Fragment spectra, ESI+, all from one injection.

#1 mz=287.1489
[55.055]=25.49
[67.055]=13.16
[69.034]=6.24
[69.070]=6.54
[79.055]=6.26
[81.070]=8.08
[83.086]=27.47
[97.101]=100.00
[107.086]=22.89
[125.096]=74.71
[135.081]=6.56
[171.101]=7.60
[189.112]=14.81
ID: Low-mass fragments fit 135.081 C9H11O+, 107.086 C8H11+, 97.101 C7H13+, 83.086 C6H11+, 81.070 C6H9+, 79.055 C6H7+, 69.070 C5H9+, 69.034 C4H5O+, 67.055 C5H7+, 55.055 C4H7+. Eluted at 2.9 min.

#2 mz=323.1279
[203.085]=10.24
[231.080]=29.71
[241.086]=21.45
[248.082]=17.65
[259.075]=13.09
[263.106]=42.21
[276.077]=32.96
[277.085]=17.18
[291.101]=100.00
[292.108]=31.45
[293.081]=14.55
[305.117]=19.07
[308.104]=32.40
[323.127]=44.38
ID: Unknown. Eluted at 3.0 min.

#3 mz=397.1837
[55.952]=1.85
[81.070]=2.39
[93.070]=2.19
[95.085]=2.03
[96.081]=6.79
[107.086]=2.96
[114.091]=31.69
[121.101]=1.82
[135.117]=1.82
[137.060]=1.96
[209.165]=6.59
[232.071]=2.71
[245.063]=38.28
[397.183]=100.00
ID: Low-mass fragments fit 114.091 C6H12NO+, 107.086 C8H11+, 96.081 C6H10N+, 95.085 C7H11+, 93.070 C7H9+, 81.070 C6H9+. Eluted at 3.0 min.

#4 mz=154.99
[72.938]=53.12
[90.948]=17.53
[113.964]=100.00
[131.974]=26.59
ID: Likely inorganic or metal-containing ion. Eluted at 3.1 min.

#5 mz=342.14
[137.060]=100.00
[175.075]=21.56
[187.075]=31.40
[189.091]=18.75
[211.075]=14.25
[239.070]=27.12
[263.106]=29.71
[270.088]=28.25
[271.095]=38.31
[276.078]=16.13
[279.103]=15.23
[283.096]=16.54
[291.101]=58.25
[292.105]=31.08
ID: Not annotated. Eluted at 3.0 min.

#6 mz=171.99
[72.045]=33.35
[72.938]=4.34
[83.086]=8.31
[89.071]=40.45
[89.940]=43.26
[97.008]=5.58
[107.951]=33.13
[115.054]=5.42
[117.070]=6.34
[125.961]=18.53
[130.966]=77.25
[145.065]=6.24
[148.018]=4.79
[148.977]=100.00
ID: Likely inorganic or metal-containing ion. Eluted at 3.0 min.

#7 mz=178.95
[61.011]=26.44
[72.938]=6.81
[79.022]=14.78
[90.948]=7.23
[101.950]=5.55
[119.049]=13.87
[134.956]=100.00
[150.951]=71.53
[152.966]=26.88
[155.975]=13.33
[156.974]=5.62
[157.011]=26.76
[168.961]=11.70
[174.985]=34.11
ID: Likely inorganic or metal-containing ion. Eluted at 2.8 min.

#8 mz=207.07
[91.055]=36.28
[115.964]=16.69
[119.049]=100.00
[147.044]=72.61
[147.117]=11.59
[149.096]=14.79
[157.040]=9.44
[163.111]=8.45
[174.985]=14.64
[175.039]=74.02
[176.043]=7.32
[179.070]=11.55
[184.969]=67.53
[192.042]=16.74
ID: Low-mass fragments fit 91.055 C7H7+. Eluted at 3.0 min.

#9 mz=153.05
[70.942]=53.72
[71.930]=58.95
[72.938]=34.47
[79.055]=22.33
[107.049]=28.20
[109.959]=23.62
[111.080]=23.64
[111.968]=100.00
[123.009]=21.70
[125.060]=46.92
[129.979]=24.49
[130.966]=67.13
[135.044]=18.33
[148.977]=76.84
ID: Low-mass fragments fit 79.055 C6H7+. Eluted at 2.9 min.

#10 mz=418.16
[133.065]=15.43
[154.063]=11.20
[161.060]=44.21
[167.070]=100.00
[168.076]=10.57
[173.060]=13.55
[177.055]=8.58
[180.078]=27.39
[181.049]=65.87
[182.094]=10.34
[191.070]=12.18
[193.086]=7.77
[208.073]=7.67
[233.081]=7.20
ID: No annotation. Eluted at 2.9 min.

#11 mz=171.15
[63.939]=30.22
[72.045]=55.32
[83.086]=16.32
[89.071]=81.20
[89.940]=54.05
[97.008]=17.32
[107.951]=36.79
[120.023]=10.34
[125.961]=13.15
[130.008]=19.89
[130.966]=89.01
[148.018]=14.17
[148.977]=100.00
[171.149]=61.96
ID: Low-mass fragments fit 89.071 C3H9N2O+, 83.086 C6H11+, 72.045 C3H6NO+. Eluted at 3.0 min.

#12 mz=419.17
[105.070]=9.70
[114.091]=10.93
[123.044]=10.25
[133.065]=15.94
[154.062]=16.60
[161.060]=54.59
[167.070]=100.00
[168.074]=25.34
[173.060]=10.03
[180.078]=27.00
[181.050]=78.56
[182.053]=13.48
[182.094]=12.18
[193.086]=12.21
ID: Low-mass fragments fit 114.091 C6H12NO+, 105.070 C8H9+. Eluted at 2.9 min.

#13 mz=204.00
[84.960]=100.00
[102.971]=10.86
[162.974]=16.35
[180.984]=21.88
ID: Likely inorganic or metal-containing ion. Eluted at 2.8 min.

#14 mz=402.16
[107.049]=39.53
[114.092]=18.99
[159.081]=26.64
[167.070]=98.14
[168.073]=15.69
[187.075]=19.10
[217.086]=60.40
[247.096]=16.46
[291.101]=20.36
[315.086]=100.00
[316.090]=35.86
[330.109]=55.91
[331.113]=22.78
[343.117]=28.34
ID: Probably not a sample metabolite as such: calcium adduct ion, CaC14H34O8S+. Eluted at 2.9 min.

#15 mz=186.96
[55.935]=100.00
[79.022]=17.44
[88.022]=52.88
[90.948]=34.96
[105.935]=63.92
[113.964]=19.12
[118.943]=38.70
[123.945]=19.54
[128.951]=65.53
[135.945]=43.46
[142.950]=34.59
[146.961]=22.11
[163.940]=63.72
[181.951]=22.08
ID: Likely inorganic or metal-containing ion. Eluted at 3.0 min.

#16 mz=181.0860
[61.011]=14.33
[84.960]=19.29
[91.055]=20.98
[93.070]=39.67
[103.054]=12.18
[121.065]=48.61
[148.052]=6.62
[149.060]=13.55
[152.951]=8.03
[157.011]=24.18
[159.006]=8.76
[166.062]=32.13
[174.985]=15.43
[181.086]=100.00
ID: Low-mass fragments fit 121.065 C8H9O+, 103.054 C8H7+, 93.070 C7H9+, 91.055 C7H7+. Eluted at 2.8 min.

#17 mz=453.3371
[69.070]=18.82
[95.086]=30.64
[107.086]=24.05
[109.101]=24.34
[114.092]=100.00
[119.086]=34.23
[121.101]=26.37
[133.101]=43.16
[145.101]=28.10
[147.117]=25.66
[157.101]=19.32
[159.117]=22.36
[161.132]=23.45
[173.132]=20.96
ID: Low-mass fragments fit 157.101 C12H13+, 119.086 C9H11+, 114.092 C6H12NO+, 109.101 C8H13+, 107.086 C8H11+, 95.086 C7H11+, 69.070 C5H9+. Eluted at 3.0 min.

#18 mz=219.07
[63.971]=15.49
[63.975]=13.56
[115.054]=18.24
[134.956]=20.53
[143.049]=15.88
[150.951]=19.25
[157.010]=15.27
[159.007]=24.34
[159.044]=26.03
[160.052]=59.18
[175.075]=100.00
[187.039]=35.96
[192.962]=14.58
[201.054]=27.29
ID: Low-mass fragments fit 115.054 C9H7+. Eluted at 3.1 min.

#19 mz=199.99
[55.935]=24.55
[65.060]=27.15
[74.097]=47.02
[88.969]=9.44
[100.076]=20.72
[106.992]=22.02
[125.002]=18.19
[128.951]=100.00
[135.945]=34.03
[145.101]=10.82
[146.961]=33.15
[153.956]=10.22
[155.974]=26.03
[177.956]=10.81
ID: Probably not a sample metabolite as such: iron adduct ion, FeC4H13O3Cl+. Eluted at 3.1 min.

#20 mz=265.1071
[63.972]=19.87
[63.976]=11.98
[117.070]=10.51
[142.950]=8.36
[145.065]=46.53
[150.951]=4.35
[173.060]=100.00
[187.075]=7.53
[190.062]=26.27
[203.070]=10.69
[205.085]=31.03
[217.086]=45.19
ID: Low-mass fragments fit 117.070 C9H9+. Eluted at 2.9 min.

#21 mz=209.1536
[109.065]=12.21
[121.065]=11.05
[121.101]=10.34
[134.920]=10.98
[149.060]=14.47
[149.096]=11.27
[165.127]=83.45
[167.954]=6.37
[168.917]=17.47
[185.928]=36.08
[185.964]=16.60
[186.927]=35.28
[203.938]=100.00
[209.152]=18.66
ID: Low-mass fragments fit 121.065 C8H9O+, 109.065 C7H9O+. Eluted at 2.8 min.

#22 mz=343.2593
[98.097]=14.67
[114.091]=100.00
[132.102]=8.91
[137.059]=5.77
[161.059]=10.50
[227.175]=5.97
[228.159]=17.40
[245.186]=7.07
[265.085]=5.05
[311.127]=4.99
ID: Low-mass fragments fit 114.091 C6H12NO+, 98.097 C6H12N+. Eluted at 3.0 min.

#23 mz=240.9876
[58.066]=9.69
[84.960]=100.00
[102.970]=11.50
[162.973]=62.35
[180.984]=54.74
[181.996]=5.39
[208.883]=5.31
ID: Likely inorganic or metal-containing ion. Eluted at 2.8 min.

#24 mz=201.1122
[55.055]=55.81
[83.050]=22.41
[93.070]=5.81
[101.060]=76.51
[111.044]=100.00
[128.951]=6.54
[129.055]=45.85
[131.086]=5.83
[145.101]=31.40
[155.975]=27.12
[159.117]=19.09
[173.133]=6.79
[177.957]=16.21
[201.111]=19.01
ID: Possibly a dimer of the ion at 101.060. Low-mass fragments fit 129.055 C6H9O3+, 111.044 C6H7O2+, 101.060 C5H9O2+, 93.070 C7H9+, 83.050 C5H7O+, 55.055 C4H7+. Eluted at 3.0 min.

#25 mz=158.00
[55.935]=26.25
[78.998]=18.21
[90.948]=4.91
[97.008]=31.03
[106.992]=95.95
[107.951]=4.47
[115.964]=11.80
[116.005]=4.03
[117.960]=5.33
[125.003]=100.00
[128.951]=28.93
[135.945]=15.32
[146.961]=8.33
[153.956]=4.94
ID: Likely inorganic or metal-containing ion. Eluted at 3.0 min.

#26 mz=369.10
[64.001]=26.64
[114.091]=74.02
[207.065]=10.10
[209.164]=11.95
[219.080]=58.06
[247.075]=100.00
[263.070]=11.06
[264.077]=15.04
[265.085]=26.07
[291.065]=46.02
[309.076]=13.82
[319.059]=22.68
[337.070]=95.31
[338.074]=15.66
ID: Low-mass fragments fit 114.091 C6H12NO+. Eluted at 2.9 min.

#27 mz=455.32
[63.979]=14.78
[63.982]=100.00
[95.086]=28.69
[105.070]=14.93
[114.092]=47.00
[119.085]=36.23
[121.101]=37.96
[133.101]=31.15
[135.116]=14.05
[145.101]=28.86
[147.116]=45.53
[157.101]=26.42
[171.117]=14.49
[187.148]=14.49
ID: Low-mass fragments fit 171.117 C13H15+, 157.101 C12H13+, 119.085 C9H11+, 114.092 C6H12NO+, 105.070 C8H9+, 95.086 C7H11+. Eluted at 3.1 min.

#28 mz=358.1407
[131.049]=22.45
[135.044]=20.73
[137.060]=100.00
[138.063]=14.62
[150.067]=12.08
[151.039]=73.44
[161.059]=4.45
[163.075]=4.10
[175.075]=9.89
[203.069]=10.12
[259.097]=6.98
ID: Not annotated. Eluted at 3.0 min.

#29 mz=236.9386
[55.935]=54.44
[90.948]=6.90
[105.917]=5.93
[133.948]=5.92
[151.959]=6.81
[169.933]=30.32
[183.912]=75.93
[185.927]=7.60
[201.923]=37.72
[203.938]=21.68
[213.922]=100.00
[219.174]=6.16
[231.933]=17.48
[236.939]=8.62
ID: Likely inorganic or metal-containing ion. Eluted at 2.8 min.

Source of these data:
Source: Euphorbiaceae
Acquired on: Q-Exactive Plus
Preparation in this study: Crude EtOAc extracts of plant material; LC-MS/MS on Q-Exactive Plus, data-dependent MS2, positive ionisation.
Method: Q-Exactive Plus, ddMS2, positive mode
Material: plant crude extract
Setting: New Caledonia
Extract: ethyl acetate
Data set: New Caledonian Euphorbiaceae part2
Accession: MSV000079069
